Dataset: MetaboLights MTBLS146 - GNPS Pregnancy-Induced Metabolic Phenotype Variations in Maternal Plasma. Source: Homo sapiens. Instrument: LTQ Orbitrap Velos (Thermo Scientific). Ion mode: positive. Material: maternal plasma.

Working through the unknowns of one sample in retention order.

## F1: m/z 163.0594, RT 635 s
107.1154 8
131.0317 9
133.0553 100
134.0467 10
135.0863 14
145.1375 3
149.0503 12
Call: Ion formula probably C6H11O5+. A better scan would help confirm this. Much of the strong signal is not assigned to this ion.

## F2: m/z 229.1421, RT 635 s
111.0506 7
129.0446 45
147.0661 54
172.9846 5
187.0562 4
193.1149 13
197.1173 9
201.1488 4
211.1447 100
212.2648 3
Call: Ion formula probably C12H21O4+. A better scan would help confirm this. Much of the strong signal is not assigned to this ion.

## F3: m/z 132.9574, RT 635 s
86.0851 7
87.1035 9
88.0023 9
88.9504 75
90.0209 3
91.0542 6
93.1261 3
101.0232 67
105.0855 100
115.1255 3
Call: Reads as inorganic or metal-containing ion. A better scan would help confirm this. (p = 0.70)

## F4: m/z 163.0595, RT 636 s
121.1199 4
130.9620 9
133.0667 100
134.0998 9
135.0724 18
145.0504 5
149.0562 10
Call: Ion formula probably C6H11O5+. A better scan would help confirm this. Much of the strong signal is not assigned to this ion.

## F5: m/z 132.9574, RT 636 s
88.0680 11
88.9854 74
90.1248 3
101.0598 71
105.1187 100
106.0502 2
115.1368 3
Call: Reads as inorganic or metal-containing ion. A better scan would help confirm this. (p = 0.73)

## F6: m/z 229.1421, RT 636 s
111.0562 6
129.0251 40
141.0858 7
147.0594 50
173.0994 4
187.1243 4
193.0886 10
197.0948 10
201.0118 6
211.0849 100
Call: Ion formula C12H21O4+; adduct and structure open. A better scan would help confirm this. Much of the strong signal is not assigned to this ion.

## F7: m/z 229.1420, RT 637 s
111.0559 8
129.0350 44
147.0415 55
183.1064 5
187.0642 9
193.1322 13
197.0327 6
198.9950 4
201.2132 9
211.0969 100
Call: Ion formula probably C12H21O4+. A better scan would help confirm this. Much of the strong signal is not assigned to this ion.

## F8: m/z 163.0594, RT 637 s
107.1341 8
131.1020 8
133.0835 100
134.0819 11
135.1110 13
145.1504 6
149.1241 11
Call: Ion formula probably C6H11O5+. A better scan would help confirm this. Much of the strong signal is not assigned to this ion.

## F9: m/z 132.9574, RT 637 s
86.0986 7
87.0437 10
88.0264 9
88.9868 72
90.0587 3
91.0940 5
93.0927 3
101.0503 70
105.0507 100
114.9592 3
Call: Reads as inorganic or metal-containing ion. A better scan would help confirm this. (p = 0.57)

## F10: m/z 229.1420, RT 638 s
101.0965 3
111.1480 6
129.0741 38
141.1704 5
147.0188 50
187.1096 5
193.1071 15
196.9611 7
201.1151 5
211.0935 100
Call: Ion formula probably C12H21O4+. A better scan would help confirm this. Much of the strong signal is not assigned to this ion.

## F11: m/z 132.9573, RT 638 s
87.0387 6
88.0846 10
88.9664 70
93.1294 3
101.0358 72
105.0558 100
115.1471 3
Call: Reads as inorganic or metal-containing ion. A better scan would help confirm this. (p = 0.69)

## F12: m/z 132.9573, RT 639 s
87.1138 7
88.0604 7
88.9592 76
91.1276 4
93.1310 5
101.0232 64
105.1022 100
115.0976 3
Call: Reads as inorganic or metal-containing ion. A better scan would help confirm this. (p = 0.71)

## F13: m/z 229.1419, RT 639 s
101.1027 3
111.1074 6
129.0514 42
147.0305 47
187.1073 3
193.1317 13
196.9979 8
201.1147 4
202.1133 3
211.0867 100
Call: Ion formula probably C12H21O4+. A better scan would help confirm this. Much of the strong signal is not assigned to this ion.

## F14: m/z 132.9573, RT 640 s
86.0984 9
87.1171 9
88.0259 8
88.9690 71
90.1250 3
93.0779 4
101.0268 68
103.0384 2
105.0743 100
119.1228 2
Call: Reads as inorganic or metal-containing ion. A better scan would help confirm this. (p = 0.69)

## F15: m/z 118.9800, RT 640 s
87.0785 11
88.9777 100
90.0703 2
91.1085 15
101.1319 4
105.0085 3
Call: Reads as inorganic or metal-containing ion. A better scan would help confirm this. (p = 0.78)

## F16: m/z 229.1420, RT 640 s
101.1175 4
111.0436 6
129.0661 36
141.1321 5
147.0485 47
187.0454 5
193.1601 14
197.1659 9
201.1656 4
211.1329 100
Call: C12H21O4+; most likely C12H20O4 as [M+H]+. No structure assigned. A better scan would help confirm this. (p = 0.71).
Annotated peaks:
- 111.0436 C6H7O2+
- 211.1329 C12H19O3+ (loss of H2O)

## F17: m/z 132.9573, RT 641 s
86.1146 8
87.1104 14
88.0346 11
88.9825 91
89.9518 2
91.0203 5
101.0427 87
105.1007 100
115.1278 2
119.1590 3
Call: Reads as inorganic or metal-containing ion. A better scan would help confirm this. (p = 0.65)

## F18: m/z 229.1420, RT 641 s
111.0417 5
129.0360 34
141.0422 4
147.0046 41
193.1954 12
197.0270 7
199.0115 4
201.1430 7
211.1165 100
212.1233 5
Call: Ion formula probably C12H21O4+. A better scan would help confirm this. Much of the strong signal is not assigned to this ion.

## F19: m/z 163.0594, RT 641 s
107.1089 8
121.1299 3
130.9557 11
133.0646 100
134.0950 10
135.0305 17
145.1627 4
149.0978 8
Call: Ion formula probably C6H11O5+. A better scan would help confirm this. Much of the strong signal is not assigned to this ion.

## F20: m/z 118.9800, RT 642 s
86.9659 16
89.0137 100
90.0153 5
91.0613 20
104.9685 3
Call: Reads as inorganic or metal-containing ion. A better scan would help confirm this. (p = 0.78)

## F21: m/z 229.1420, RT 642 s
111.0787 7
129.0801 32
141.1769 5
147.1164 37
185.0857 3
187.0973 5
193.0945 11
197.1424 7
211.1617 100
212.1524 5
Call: Ion formula probably C12H21O4+. A better scan would help confirm this. Much of the strong signal is not assigned to this ion.

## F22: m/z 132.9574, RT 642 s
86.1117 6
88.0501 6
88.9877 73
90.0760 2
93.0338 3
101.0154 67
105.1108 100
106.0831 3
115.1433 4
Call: Reads as inorganic or metal-containing ion. A better scan would help confirm this. (p = 0.69)

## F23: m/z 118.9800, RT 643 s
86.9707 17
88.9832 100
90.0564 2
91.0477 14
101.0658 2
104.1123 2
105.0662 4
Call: Reads as inorganic or metal-containing ion. A better scan would help confirm this. (p = 0.78)

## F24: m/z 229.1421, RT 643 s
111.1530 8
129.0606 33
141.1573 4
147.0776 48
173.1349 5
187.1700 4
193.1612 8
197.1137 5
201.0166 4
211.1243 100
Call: Ion formula probably C12H21O4+. A better scan would help confirm this. Much of the strong signal is not assigned to this ion.

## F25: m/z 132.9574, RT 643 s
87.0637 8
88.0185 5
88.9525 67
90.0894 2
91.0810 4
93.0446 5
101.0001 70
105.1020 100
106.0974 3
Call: Reads as inorganic or metal-containing ion. A better scan would help confirm this. (p = 0.56)

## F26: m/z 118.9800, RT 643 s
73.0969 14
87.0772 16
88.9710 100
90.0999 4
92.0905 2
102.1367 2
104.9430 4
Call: Reads as inorganic or metal-containing ion. A better scan would help confirm this. (p = 0.78)

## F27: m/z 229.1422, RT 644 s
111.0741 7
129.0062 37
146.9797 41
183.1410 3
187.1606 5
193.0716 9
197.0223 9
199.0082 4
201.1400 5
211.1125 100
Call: Ion formula probably C12H21O4+. A better scan would help confirm this. Much of the strong signal is not assigned to this ion.

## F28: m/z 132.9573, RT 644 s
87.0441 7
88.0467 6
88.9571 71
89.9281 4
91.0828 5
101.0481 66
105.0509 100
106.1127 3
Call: Reads as inorganic or metal-containing ion. A better scan would help confirm this. (p = 0.66)

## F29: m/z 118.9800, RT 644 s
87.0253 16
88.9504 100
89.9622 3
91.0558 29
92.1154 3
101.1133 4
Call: Reads as inorganic or metal-containing ion. A better scan would help confirm this. (p = 0.78)

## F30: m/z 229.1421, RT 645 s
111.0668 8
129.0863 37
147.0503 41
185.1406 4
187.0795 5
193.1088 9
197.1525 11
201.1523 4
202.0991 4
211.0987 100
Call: Ion formula probably C12H21O4+. A better scan would help confirm this. Much of the strong signal is not assigned to this ion.

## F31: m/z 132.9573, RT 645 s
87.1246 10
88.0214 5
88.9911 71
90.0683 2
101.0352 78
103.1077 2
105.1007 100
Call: Reads as inorganic or metal-containing ion. A better scan would help confirm this. (p = 0.65)

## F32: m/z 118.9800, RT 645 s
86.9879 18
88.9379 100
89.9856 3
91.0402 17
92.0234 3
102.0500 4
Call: Reads as inorganic or metal-containing ion. A better scan would help confirm this. (p = 0.78)

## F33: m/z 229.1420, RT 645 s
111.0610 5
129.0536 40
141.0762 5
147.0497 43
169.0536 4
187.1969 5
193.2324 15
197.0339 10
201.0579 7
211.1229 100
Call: Ion formula probably C12H21O4+. A better scan would help confirm this. Much of the strong signal is not assigned to this ion.

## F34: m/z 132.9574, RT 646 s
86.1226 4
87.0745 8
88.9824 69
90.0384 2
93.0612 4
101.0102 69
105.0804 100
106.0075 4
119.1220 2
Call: Reads as inorganic or metal-containing ion. A better scan would help confirm this. (p = 0.67)
